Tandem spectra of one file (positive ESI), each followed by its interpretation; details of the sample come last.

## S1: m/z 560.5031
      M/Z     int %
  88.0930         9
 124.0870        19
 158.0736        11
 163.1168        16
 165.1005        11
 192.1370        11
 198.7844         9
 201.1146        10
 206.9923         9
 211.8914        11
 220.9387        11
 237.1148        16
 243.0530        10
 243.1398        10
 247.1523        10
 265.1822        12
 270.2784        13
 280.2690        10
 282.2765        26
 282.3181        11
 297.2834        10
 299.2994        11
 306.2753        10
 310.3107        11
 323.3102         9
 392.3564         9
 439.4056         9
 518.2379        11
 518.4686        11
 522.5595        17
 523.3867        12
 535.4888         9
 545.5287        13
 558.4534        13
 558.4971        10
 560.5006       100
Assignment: Composition C34H67NNaO3+; not identified further. This ion alone may not settle the call. It comes off at 13.0 min.

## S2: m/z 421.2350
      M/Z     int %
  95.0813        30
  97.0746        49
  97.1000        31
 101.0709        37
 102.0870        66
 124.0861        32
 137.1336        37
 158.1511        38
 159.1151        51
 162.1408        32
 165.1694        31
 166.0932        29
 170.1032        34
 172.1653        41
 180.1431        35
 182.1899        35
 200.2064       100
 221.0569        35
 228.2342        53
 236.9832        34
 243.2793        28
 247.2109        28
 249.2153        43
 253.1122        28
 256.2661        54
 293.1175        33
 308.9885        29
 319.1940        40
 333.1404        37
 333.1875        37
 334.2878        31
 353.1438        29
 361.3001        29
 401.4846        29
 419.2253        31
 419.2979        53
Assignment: Small ions: 124.0861 C6H10N3+, 101.0709 C4H9N2O+, 97.1000 C7H13+. No confident formula. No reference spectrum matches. It comes off at 13.0 min.

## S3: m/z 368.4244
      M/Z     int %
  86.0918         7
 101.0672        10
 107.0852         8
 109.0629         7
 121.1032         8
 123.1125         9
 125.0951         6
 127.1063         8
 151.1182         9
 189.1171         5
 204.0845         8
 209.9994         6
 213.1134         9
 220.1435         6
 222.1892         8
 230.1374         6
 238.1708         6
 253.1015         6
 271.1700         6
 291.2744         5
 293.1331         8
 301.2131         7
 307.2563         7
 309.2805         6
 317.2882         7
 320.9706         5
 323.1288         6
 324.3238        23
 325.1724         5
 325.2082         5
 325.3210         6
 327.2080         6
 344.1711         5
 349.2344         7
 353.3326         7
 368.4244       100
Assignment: Ion formula probably C25H54N+. It comes off at 13.1 min.

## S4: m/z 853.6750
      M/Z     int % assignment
 121.0948        12
 126.0550        11 C6H8NO2+
 139.0301        11
 168.9666        14
 173.0137        12
 177.1061        12
 184.0721       100
 186.0752        13
 204.0916        11
 283.3171        12
 286.0060        11
 305.9902        12
 312.2460        11
 315.2988        11 C18H39N2O2+
 358.1325        11
 367.1339        12
 395.2431        11
 403.2143        12
 502.8807        11
 503.1660        11
 575.5070        17
 576.4977        15 C36H66NO4+
 577.5135        21
 579.5468        21
 592.5754        11
 599.5129        11
 642.5137        11
 670.6009        19
 670.6498        13 C45H84NO2+
 672.9310        11
 675.6099        14
 712.3621        12
 792.6018        15 C47H85O7P+•
 794.5974        23
 849.6475        13
 851.6504        13
Assignment: Ion formula probably C49H94N2O7P+. A better scan would help confirm this. It comes off at 13.3 min.

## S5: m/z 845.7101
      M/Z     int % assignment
  87.0956         5
  97.0999         5
 138.0545         6 C7H8NO2+
 144.0555         6
 183.8408         5
 184.0731       100
 185.0777        12
 186.0772         5
 188.0831         4
 204.0848         5
 224.0071         5
 247.1137         5
 247.2356         4
 323.2336         7
 366.1598         5
 381.0552         6
 495.1944         5
 552.5214         4
 565.5478         4
 575.5066         4
 603.3840         4
 603.5745         4
 608.6542         5
 618.6057         5
 659.6027         7
 661.6121        15
 662.6183         8
 666.8040         4
 701.5963         4
 717.2678         4
 744.9413         5
 749.0105         4
 751.5478         5
 781.8573         4
 784.4329         4
 845.7115         8 C48H98N2O7P+ precursor
Assignment: Tentatively the lipid PC O-40:2 (C48H94NO7P, [M+NH4]+). It comes off at 13.4 min.

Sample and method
Study organism: Pseudomonas aeruginosa group
Acquired on: maXis
Health: cystic fibrosis
Material: sputum culture in artificial CF medium
Setting: pH 6.5
Dataset: WinCF pH Experiments
Tags: cystic fibrosis
